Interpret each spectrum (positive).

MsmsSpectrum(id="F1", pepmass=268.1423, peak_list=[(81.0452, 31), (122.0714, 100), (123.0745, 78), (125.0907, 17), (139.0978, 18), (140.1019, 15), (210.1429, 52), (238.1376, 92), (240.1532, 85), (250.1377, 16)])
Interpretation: Fragments with one fitting formula: 139.0978 C6H11N4+, 122.0714 C6H8N3+, 81.0452 C4H5N2+. Formula: undetermined. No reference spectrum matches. Elutes at 0.7 min.

MsmsSpectrum(id="F2", pepmass=225.1346, charge_state="1+", peak_list=[(81.0453, 7, "C4H5N2+"), (107.0607, 5, "C6H7N2+"), (122.0715, 28, "C6H8N3+"), (139.0978, 6, "C6H11N4+"), (154.0434, 17), (164.9206, 37), (165.1136, 100, "C8H13N4+"), (193.1086, 39, "C9H13N4O+"), (197.0856, 25), (225.1338, 21, "C10H17N4O2+ (precursor)")])
Interpretation: Ion C10H17N4O2+, likely [M+H]+ of C10H16N4O2; structure open. (p = 0.85). Elutes at 0.8 min.

MsmsSpectrum(id="F3", pepmass=240.1805, charge_state="1+", peak_list=[(81.0453, 7), (89.0603, 45, "C4H9O2+"), (122.0716, 9), (123.0745, 11), (133.0860, 27), (136.0760, 7), (180.1384, 8), (195.1229, 100, "C8H19O5+"), (212.1226, 6), (222.1490, 11)])
Interpretation: Best ion formula, uncertain: C10H26NO5+. This spectrum alone may not be enough to confirm it. (p = 0.69). Elutes at 0.8 min.
Candidates for C10H22O5 [M+NH4]+, with the chance of each: 0.31 3,6,9,12-Tetraoxatetradecan-1-ol, CCOCCOCCOCCOCCO | 0.69 none of these

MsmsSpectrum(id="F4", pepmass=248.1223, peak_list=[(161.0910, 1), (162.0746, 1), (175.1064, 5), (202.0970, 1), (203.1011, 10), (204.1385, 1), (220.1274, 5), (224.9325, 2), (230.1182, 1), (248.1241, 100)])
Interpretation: Best ion formula, uncertain: C12H15N4O2+. What was isolated is the M+1 isotope of that ion. Elutes at 0.8 min.

MsmsSpectrum(id="F5", pepmass=235.1191, peak_list=[(81.0453, 9, "C4H5N2+"), (113.9642, 16), (114.0553, 10, "C5H8NO2+"), (122.0716, 31, "C6H8N3+"), (131.9742, 7), (179.9808, 9), (190.0970, 8, "C10H12N3O+"), (197.9918, 8), (207.1240, 21, "C10H15N4O+"), (235.1184, 100, "C11H15N4O2+ (precursor)")])
Interpretation: Ion C11H15N4O2+, likely [M+H]+ of C11H14N4O2; structure open. (p = 0.85). Elutes at 0.9 min.
Candidates for C11H14N4O2 [M+H]+, with the chance of each: 0.24 Cyclo(his-pro), O=C1C(Cc2cnc[nH]2)N=C(O)C2CCCN12 | 0.76 none of these

MsmsSpectrum(id="F6", pepmass=293.0982, charge_state="1+", peak_list=[(75.0446, 6, "C3H7O2+"), (85.0290, 13, "C4H5O2+"), (86.0608, 7, "C4H8NO+"), (88.0400, 6, "C3H6NO2+"), (111.0443, 5, "C6H7O2+"), (114.0552, 7, "C5H8NO2+"), (129.0550, 7, "C6H9O3+"), (132.0658, 65, "C5H10NO3+"), (150.1279, 24), (160.0606, 100, "C6H10NO4+ (*CCN(CC(=O)O)CC(=O)O)")])
Interpretation: [M+H]+ of C10H16N2O8, probably EDTA, O=C(O)CN(CCN(CC(=O)O)CC(=O)O)CC(=O)O. Class: Carboxylic acids and derivatives. (p = 0.87). Elutes at 0.9 min.
Candidates for C10H16N2O8 [M+H]+, with the chance of each: 0.87 EDTA, O=C(O)CN(CCN(CC(=O)O)CC(=O)O)CC(=O)O | 0.13 none of these

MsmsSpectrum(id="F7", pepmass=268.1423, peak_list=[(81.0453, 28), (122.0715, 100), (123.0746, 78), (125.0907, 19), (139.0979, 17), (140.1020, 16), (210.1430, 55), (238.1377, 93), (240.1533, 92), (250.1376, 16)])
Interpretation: Fragments with one fitting formula: 139.0979 C6H11N4+, 122.0715 C6H8N3+, 81.0453 C4H5N2+. Formula: undetermined. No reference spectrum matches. Elutes at 1.0 min.

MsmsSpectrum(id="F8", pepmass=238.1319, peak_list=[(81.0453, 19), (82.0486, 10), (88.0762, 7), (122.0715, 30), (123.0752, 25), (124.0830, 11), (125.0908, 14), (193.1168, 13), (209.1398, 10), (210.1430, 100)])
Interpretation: Fragments with one fitting formula: 122.0715 C6H8N3+, 88.0762 C4H10NO+, 81.0453 C4H5N2+. Formula: undetermined. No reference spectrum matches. Elutes at 1.1 min.

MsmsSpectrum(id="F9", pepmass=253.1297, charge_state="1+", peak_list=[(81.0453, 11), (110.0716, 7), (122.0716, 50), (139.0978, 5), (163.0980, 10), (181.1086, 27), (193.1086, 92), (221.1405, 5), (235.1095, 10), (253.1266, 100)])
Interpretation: Precursor loses C2H4O2 to 193.1086. Candidate ion formulas, none certain: C11H17N4O3+ (score 0.61, explains 80%). Top candidate: [M+H]+ of C11H16N4O3. If C11H17N4O3+: assigned ions: 193.1086 C9H13N4O+, 181.1086 C8H13N4O+, 163.0980 C8H11N4+, 139.0978 C6H11N4+, 122.0716 C6H8N3+, 110.0716 C5H8N3+, 81.0453 C4H5N2+. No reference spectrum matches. Elutes at 1.1 min.

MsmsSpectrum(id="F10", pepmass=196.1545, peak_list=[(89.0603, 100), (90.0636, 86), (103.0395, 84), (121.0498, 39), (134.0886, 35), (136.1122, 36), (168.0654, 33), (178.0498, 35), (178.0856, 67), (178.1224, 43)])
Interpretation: Best ion formula, uncertain: C8H22NO4+. This spectrum alone may not be enough to confirm it. Elutes at 1.1 min.

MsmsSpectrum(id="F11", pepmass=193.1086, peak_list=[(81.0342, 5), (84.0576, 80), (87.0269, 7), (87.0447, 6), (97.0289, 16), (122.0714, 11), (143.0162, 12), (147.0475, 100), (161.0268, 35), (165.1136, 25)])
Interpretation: Best ion formula, uncertain: C9H13N4O+. This scan alone may not settle the call. Elutes at 1.1 min.

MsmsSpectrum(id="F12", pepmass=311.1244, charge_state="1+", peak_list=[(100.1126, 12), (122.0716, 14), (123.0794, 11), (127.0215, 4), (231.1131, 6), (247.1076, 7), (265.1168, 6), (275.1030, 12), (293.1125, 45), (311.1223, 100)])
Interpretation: Precursor loses 2 H2O to 275.1030. Fragments with one fitting formula: 122.0716 C6H8N3+, 100.1126 C6H14N+. Formula: undetermined. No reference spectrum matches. Elutes at 1.1 min.

MsmsSpectrum(id="F13", pepmass=237.1347, charge_state="1+", peak_list=[(81.0453, 12, "C4H5N2+"), (122.0715, 34, "C6H8N3+"), (123.0793, 10), (124.0871, 9, "C6H10N3+"), (201.0660, 6), (205.1085, 14, "C10H13N4O+"), (209.1399, 37, "C10H17N4O+"), (219.0769, 8), (219.1138, 5), (237.1363, 100, "C11H17N4O2+ (precursor)")])
Interpretation: Best ion formula, uncertain: C11H17N4O2+. (p = 0.53). Elutes at 1.3 min.

MsmsSpectrum(id="F14", pepmass=240.1806, charge_state="1+", peak_list=[(89.0603, 45, "C4H9O2+"), (103.0394, 5, "C4H7O3+"), (107.0706, 5, "C4H11O3+ (*OCCOCCO)"), (133.0860, 28), (151.0966, 5, "C6H15O4+ (*OCCOCCOCCO)"), (177.1122, 7, "C8H17O4+"), (195.1228, 100, "C8H19O5+"), (222.0755, 3), (222.1483, 2)])
Interpretation: [M+NH4]+ of C10H22O5, probably 3,6,9,12-Tetraoxatetradecan-1-ol, CCOCCOCCOCCOCCO. Class: Organooxygen compounds. (p = 0.73). Elutes at 1.4 min.
Candidates for C10H22O5 [M+NH4]+, with the chance of each: 0.73 3,6,9,12-Tetraoxatetradecan-1-ol, CCOCCOCCOCCOCCO | 0.27 none of these

MsmsSpectrum(id="F15", pepmass=297.1015, charge_state="1+", peak_list=[(81.0454, 5, "C4H5N2+"), (100.1126, 4, "C6H14N+"), (122.0715, 100, "C6H8N3+"), (188.1188, 4), (205.1447, 3), (251.0993, 2), (269.1067, 7, "C11H17N4O2S+"), (279.0958, 5), (279.1337, 4), (297.1019, 79, "C12H17N4O3S+ (precursor)")])
Interpretation: Best ion formula, uncertain: C12H17N4O3S+. (p = 0.78). Elutes at 1.4 min.

MsmsSpectrum(id="F16", pepmass=237.1348, charge_state="1+", peak_list=[(81.0454, 10, "C4H5N2+"), (122.0715, 32, "C6H8N3+"), (123.0794, 10), (124.0872, 10, "C6H10N3+"), (150.0662, 5, "C7H8N3O+"), (179.0930, 7, "C8H11N4O+"), (192.1140, 5, "C10H14N3O+"), (209.1400, 39, "C10H17N4O+"), (219.1142, 9), (237.1339, 100, "C11H17N4O2+ (precursor)")])
Interpretation: Best ion formula, uncertain: C11H17N4O2+. (p = 0.53). Elutes at 1.4 min.

MsmsSpectrum(id="F17", pepmass=268.1544, charge_state="1+", peak_list=[(122.0716, 3), (123.0555, 3), (123.0742, 2), (164.0707, 15, "C9H10NO2+"), (182.1125, 2), (208.1325, 3), (250.0713, 3), (250.1069, 6), (250.1436, 3, "C14H20NO3+"), (268.1543, 100, "C14H22NO4+ (precursor)")])
Interpretation: Ion C14H22NO4+, likely [M+H]+ of C14H21NO4; structure open. (p = 0.82). Elutes at 1.5 min.

MsmsSpectrum(id="F18", pepmass=280.1544, peak_list=[(138.1277, 1, "C9H16N+"), (216.1384, 2, "C14H18NO+"), (220.1327, 2, "C13H18NO2+"), (234.0754, 2), (234.1107, 2), (234.1482, 2), (262.0721, 2), (262.1063, 5), (262.1445, 3, "C15H20NO3+"), (280.1547, 100, "C15H22NO4+ (precursor)")])
Interpretation: Ion formula C15H22NO4+; adduct and structure open. (p = 0.93). Elutes at 1.5 min.

MsmsSpectrum(id="F19", pepmass=240.1806, charge_state="1+", peak_list=[(89.0603, 44, "C4H9O2+"), (103.0394, 9, "C4H7O3+"), (107.0707, 5, "C4H11O3+ (*OCCOCCO)"), (133.0861, 27), (151.0965, 5, "C6H15O4+ (*OCCOCCOCCO)"), (177.1122, 7, "C8H17O4+"), (195.1228, 100, "C8H19O5+")])
Interpretation: [M+NH4]+ of C10H22O5, probably 3,6,9,12-Tetraoxatetradecan-1-ol, CCOCCOCCOCCOCCO. Class: Organooxygen compounds. (p = 0.73). Elutes at 1.5 min.
Candidates for C10H22O5 [M+NH4]+, with the chance of each: 0.73 3,6,9,12-Tetraoxatetradecan-1-ol, CCOCCOCCOCCOCCO | 0.27 none of these

MsmsSpectrum(id="F20", pepmass=225.0806, charge_state="1+", peak_list=[(81.0454, 5, "C4H5N2+"), (113.0171, 6, "C4H5N2S+"), (122.0715, 34, "C6H8N3+"), (154.0434, 67, "C6H8N3S+"), (156.0592, 5, "C6H10N3S+"), (163.0980, 6, "C8H11N4+"), (184.0543, 7, "C7H10N3OS+"), (197.0857, 99, "C8H13N4S+"), (207.1124, 6), (225.0805, 100, "C9H13N4OS+ (precursor)")])
Interpretation: Ion C9H13N4OS+, likely [M+H]+ of C9H12N4OS; structure open. (p = 0.86). Elutes at 1.5 min.

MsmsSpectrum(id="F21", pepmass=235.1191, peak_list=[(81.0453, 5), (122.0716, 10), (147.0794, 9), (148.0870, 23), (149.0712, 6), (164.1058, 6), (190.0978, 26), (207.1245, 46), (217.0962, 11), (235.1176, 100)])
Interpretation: Precursor loses CO to 207.1245, CH3NO to 190.0978. Candidate ion formulas, none certain: C11H15N4O2+ (score 0.70, explains 80%). If C11H15N4O2+: peaks explained: 207.1245 C10H15N4O+, 190.0978 C10H12N3O+, 149.0712 C8H9N2O+, 148.0870 C8H10N3+, 122.0716 C6H8N3+, 81.0453 C4H5N2+. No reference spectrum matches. Elutes at 1.5 min.

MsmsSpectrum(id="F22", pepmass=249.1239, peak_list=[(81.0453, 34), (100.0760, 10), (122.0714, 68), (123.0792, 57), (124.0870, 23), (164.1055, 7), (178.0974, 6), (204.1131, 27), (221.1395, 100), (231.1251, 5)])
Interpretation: Fragments with one fitting formula: 124.0870 C6H10N3+, 100.0760 C5H10NO+, 81.0453 C4H5N2+. Formula: undetermined. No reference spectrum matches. Elutes at 1.5 min.

MsmsSpectrum(id="F23", pepmass=254.1599, charge_state="1+", peak_list=[(87.0447, 33, "C4H7O2+"), (103.0395, 31, "C4H7O3+"), (163.0968, 80, "C7H15O4+"), (191.0918, 29, "C8H15O5+"), (208.0962, 13), (209.1022, 100, "C8H17O6+"), (236.0555, 19), (236.0910, 50), (236.1277, 19), (236.1643, 25)])
Interpretation: Ion C10H24NO6+, likely [M+NH4]+ of C10H20O6; structure open. (p = 0.78). Elutes at 1.5 min.

MsmsSpectrum(id="F24", pepmass=237.1350, charge_state="1+", peak_list=[(81.0453, 9, "C4H5N2+"), (122.0716, 28, "C6H8N3+"), (123.0794, 9), (124.0871, 7, "C6H10N3+"), (179.0930, 11, "C8H11N4O+"), (192.1145, 5, "C10H14N3O+"), (209.1400, 36, "C10H17N4O+"), (219.0787, 5), (219.1110, 14), (237.1337, 100, "C11H17N4O2+ (precursor)")])
Interpretation: Best ion formula, uncertain: C11H17N4O2+. (p = 0.53). Elutes at 1.5 min.

MsmsSpectrum(id="F25", pepmass=268.1544, charge_state="1+", peak_list=[(122.0715, 2), (136.0759, 2, "C8H10NO+"), (164.0707, 22, "C9H10NO2+"), (204.1019, 2, "C12H14NO2+"), (208.1324, 3), (232.0960, 2), (250.0712, 3), (250.1076, 6), (250.1438, 3, "C14H20NO3+"), (268.1545, 100, "C14H22NO4+ (precursor)")])
Interpretation: Ion C14H22NO4+, likely [M+H]+ of C14H21NO4; structure open. (p = 0.84). Elutes at 1.6 min.

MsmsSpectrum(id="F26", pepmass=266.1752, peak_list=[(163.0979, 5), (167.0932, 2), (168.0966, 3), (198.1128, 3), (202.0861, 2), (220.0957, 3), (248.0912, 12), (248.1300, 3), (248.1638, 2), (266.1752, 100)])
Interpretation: Ion formula C15H24NO3+; adduct and structure open. Elutes at 1.6 min.

MsmsSpectrum(id="F27", pepmass=225.0806, charge_state="1+", peak_list=[(113.0172, 4, "C4H5N2S+"), (122.0715, 33, "C6H8N3+"), (139.0323, 5, "C6H7N2S+"), (154.0434, 75, "C6H8N3S+"), (156.0589, 5, "C6H10N3S+"), (163.0979, 7, "C8H11N4+"), (184.0540, 6, "C7H10N3OS+"), (197.0857, 99, "C8H13N4S+"), (207.1127, 5), (225.0806, 100, "C9H13N4OS+ (precursor)")])
Interpretation: Ion C9H13N4OS+, likely [M+H]+ of C9H12N4OS; structure open. (p = 0.86). Elutes at 1.6 min.

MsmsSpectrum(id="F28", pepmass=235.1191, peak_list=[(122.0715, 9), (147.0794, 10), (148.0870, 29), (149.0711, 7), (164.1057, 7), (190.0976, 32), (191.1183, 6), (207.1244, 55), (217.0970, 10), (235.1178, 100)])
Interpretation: Precursor loses CO to 207.1244, CH3NO to 190.0976. Candidate ion formulas, none certain: C11H15N4O2+ (score 0.72, explains 78%). If C11H15N4O2+: peaks explained: 207.1244 C10H15N4O+, 190.0976 C10H12N3O+, 149.0711 C8H9N2O+, 148.0870 C8H10N3+, 122.0715 C6H8N3+. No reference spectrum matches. Elutes at 1.6 min.

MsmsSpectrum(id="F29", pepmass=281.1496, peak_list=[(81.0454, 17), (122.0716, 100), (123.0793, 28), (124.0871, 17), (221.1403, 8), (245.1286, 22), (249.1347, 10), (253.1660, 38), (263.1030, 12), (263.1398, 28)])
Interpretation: Precursor loses H2O to 263.1398, 2 H2O to 245.1286. Fragments with one fitting formula: 124.0871 C6H10N3+, 122.0716 C6H8N3+, 81.0454 C4H5N2+. Formula: undetermined. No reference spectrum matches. Elutes at 1.6 min.

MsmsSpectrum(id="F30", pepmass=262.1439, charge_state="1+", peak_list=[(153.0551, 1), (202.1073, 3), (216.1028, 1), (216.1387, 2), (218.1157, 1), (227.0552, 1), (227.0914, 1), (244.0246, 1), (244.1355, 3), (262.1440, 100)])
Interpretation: Ion C15H20NO3+, likely [M+H]+ of C15H19NO3; structure open. Elutes at 1.7 min.

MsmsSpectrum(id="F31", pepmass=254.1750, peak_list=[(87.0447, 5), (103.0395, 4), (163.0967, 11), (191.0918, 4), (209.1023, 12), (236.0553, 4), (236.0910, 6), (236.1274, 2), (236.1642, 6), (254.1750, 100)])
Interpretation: Best ion formula, uncertain: C14H24NO3+. This spectrum alone may not be enough to confirm it. Elutes at 1.7 min.

MsmsSpectrum(id="F32", pepmass=240.1806, charge_state="1+", peak_list=[(89.0602, 45, "C4H9O2+"), (103.0394, 9, "C4H7O3+"), (107.0706, 5, "C4H11O3+ (*OCCOCCO)"), (133.0860, 29), (151.0965, 5, "C6H15O4+ (*OCCOCCOCCO)"), (177.1122, 6, "C8H17O4+"), (195.1227, 100, "C8H19O5+")])
Interpretation: [M+NH4]+ of C10H22O5, probably 3,6,9,12-Tetraoxatetradecan-1-ol, CCOCCOCCOCCOCCO. Class: Organooxygen compounds. (p = 0.73). Elutes at 1.7 min.
Candidates for C10H22O5 [M+NH4]+, with the chance of each: 0.73 3,6,9,12-Tetraoxatetradecan-1-ol, CCOCCOCCOCCOCCO | 0.27 none of these

MsmsSpectrum(id="F33", pepmass=268.1544, charge_state="1+", peak_list=[(108.0812, 2, "C7H10N+"), (136.0758, 4, "C8H10NO+"), (164.0706, 43, "C9H10NO2+"), (194.1178, 2, "C11H16NO2+"), (208.1328, 3, "C12H18NO2+"), (222.1486, 2, "C13H20NO2+"), (250.0714, 4), (250.1075, 8), (250.1441, 3, "C14H20NO3+"), (268.1543, 100, "C14H22NO4+ (precursor)")])
Interpretation: Ion C14H22NO4+, likely [M+H]+ of C14H21NO4; structure open. (p = 0.84). Elutes at 1.7 min.

MsmsSpectrum(id="F34", pepmass=254.1599, charge_state="1+", peak_list=[(87.0446, 46, "C4H7O2+"), (103.0394, 29, "C4H7O3+"), (163.0967, 85, "C7H15O4+"), (191.0916, 31, "C8H15O5+"), (208.0597, 17), (209.1024, 100, "C8H17O6+"), (236.0554, 26), (236.0907, 46), (236.1270, 17), (236.1644, 48)])
Interpretation: Ion C10H24NO6+, likely [M+NH4]+ of C10H20O6; structure open. (p = 0.78). Elutes at 1.7 min.

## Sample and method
Source given for the study: Bacillariophyta
Acquired on: Q Exactive
Preparation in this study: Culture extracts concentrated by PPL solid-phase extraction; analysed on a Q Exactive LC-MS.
Sample: extract: PPL solid-phase extraction
Data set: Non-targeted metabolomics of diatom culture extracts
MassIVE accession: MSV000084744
